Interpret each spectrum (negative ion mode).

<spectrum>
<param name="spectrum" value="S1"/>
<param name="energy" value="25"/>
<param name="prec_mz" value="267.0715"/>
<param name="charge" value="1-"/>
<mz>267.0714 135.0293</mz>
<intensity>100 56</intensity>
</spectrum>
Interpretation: Likely formula C10H12N4O5 ([M-H]-, ion C10H11N4O5-). This scan alone may not settle the call. Observed at 56 s.
Chance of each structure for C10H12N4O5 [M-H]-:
- 0.14 Inosine, O=c1nc[nH]c2c1ncn2C1OC(CO)C(O)C1O
- 0.14 Allopurinol riboside, OCC1OC(n2ncc3c(O)ncnc32)C(O)C1O
- 0.03 2-(6-hydroxypurin-9-yl)oxane-3,4,5-triol, Oc1ncnc2c1ncn2C1OCC(O)C(O)C1O
- 0.69 none of these

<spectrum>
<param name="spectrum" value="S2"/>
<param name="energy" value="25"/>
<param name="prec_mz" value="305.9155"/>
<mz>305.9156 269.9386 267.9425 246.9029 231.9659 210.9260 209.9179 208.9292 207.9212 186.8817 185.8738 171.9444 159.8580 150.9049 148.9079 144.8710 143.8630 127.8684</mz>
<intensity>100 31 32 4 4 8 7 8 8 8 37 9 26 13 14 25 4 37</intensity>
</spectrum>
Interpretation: Reads as inorganic or metal-containing ion. Observed at 54 s.

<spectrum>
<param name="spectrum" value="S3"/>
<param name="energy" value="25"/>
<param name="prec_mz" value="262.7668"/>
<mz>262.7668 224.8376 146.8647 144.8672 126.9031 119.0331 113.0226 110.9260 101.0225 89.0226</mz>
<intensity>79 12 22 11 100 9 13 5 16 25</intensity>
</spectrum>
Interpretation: Reads as inorganic or metal-containing ion. Observed at 52 s.

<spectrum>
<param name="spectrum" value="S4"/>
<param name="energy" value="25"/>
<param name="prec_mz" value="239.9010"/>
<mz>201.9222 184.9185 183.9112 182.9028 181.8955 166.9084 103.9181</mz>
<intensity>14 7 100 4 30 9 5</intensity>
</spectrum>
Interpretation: Reads as inorganic or metal-containing ion. Observed at 50 s.

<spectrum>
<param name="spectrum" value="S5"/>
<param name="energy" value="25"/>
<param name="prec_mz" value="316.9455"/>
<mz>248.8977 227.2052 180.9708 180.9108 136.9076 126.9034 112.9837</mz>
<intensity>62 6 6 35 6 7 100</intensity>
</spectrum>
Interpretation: Reads as inorganic or metal-containing ion. The spectrum may be mixed. Observed at 49 s.

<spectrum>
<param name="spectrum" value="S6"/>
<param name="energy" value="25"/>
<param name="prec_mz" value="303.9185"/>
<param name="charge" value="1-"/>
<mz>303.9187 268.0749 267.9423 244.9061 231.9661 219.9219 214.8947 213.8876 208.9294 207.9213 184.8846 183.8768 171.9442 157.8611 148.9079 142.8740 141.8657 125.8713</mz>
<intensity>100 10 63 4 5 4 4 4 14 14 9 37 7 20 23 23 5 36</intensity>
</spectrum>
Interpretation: Reads as inorganic or metal-containing ion. Observed at 56 s.

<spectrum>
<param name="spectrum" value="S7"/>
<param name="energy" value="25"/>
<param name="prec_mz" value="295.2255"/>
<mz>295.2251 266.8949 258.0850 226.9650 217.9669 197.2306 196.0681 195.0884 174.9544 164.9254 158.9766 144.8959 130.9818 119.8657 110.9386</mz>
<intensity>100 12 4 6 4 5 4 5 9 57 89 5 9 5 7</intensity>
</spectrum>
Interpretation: Reads as inorganic or metal-containing ion. Observed at 46 s.

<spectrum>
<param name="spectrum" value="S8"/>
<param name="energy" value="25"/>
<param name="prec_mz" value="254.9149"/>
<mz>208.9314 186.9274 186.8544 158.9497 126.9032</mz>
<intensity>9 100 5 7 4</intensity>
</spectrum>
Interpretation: Reads as inorganic or metal-containing ion. The spectrum may be mixed. Observed at 50 s.

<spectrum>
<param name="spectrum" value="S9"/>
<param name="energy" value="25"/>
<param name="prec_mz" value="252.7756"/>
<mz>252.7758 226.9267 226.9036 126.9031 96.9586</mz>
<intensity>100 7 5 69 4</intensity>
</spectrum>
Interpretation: Reads as inorganic or metal-containing ion. Observed at 54 s.

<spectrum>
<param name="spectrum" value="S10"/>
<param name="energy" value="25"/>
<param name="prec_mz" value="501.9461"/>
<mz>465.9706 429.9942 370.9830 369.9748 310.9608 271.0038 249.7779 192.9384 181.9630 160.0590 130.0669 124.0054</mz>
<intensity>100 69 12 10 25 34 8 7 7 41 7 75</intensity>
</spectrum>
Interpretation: Reads as inorganic or metal-containing ion. This scan alone may not settle the call. Observed at 59 s.

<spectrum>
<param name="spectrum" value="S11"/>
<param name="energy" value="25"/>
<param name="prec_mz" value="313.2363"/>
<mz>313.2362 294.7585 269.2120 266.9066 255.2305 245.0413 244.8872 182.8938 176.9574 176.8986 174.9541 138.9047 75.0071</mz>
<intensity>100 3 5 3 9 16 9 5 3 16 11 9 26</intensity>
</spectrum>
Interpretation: Tentative composition C18H33O4-. This scan alone may not settle the call. Observed at 50 s.

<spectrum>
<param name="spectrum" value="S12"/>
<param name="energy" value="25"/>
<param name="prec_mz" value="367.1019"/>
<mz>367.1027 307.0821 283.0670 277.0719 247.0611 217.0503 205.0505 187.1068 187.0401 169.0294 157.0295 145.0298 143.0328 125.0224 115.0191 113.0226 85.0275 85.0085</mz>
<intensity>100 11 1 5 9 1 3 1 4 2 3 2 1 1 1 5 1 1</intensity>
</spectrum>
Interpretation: Mass differences fit C6H10O5 to 205.0505, C6H12O6 to 187.0401. Observed at 58 s.

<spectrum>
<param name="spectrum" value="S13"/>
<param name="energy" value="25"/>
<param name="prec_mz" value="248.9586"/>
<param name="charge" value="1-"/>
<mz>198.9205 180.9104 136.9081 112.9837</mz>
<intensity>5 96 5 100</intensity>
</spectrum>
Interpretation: Reads as inorganic or metal-containing ion. This scan alone may not settle the call. The spectrum may be mixed. Observed at 49 s.

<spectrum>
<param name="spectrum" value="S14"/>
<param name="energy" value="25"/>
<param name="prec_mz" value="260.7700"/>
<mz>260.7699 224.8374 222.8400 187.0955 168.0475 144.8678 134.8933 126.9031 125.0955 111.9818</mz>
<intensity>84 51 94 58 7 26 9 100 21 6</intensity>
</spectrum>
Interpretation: Reads as inorganic or metal-containing ion. Observed at 52 s.

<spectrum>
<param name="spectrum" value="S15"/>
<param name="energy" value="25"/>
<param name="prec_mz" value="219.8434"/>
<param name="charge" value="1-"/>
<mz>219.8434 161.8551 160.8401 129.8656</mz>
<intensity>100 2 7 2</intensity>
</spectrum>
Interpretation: Reads as inorganic or metal-containing ion. This scan alone may not settle the call. Observed at 52 s.

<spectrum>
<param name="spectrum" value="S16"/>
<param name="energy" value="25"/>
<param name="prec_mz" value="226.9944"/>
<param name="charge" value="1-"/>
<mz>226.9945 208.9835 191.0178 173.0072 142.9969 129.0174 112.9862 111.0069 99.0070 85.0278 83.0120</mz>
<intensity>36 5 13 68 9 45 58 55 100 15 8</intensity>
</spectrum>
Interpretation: Mass differences fit HCl to 191.0178, H3PO4 to 129.0174. Observed at 56 s.

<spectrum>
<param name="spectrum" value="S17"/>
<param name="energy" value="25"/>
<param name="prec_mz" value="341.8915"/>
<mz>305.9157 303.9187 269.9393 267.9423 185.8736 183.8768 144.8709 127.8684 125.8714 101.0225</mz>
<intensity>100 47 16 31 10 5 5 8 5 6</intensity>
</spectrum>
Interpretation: Reads as inorganic or metal-containing ion. Observed at 57 s.

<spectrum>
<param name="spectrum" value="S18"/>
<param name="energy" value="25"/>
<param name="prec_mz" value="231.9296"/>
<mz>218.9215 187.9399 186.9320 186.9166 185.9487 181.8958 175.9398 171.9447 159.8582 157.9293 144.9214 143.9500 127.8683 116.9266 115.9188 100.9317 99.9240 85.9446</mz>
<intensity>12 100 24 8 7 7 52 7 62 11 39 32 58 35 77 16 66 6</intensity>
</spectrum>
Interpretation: Reads as inorganic or metal-containing ion. Observed at 52 s.

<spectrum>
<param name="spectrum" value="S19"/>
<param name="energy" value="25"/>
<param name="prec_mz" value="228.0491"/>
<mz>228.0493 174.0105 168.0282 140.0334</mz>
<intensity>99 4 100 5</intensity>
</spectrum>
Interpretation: Composition C9H10NO6-; not identified further. This scan alone may not settle the call. Observed at 56 s.
Fragment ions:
- 140.0334 = C6H6NO3- loss of C3H4O3
- 168.0282 = C7H6NO4- loss of C2H4O2
- 228.0493 = C9H10NO6- precursor

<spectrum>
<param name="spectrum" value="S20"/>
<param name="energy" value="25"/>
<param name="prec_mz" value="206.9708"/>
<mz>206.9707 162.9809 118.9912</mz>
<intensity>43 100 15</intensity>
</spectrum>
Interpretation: Reads as inorganic or metal-containing ion. Observed at 53 s.

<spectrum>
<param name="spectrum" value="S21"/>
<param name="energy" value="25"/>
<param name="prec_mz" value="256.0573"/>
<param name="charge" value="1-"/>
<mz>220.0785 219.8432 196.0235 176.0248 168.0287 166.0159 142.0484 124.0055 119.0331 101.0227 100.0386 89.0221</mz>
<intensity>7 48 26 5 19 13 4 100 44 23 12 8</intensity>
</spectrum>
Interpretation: Tentative composition C8H15ClNO6-. Observed at 56 s.

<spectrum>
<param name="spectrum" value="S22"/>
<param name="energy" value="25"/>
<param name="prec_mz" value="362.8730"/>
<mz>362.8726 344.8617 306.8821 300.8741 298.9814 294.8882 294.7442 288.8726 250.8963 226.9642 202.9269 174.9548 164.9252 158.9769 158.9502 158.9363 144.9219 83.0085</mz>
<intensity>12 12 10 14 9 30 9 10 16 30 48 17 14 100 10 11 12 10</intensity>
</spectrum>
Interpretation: Reads as inorganic or metal-containing ion. Observed at 48 s.

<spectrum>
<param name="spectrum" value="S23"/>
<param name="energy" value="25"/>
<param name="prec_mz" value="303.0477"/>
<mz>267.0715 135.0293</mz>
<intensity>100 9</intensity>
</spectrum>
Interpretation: Likely Inosine, O=c1nc[nH]c2c1ncn2C1OC(CO)C(O)C1O (C10H12N4O5, [M+Cl]-). Class: Purine nucleosides. Observed at 57 s.
Fragment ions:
- 267.0715 = C10H11N4O5- loss of HCl
Chance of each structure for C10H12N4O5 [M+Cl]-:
- 0.74 Inosine, O=c1nc[nH]c2c1ncn2C1OC(CO)C(O)C1O
- 0.12 Allopurinol riboside, OCC1OC(n2ncc3c(O)ncnc32)C(O)C1O
- 0.14 none of these

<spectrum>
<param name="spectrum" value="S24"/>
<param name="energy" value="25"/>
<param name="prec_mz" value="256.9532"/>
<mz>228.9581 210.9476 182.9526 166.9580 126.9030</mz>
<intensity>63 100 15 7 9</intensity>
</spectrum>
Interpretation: Reads as inorganic or metal-containing ion. Observed at 46 s.

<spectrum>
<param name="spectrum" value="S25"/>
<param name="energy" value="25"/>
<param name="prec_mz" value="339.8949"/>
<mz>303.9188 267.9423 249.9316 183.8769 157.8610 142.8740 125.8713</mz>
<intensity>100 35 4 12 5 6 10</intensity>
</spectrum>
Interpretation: Reads as inorganic or metal-containing ion. Observed at 56 s.

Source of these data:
Organism: Mus musculus
MS platform: Thermo Q Exactive Plus Orbitrap
Treatment: high-fat diet
Method: negative mode, reversed phase C18
Time: 16 weeks
Genotype: wild type
Material: liver
Run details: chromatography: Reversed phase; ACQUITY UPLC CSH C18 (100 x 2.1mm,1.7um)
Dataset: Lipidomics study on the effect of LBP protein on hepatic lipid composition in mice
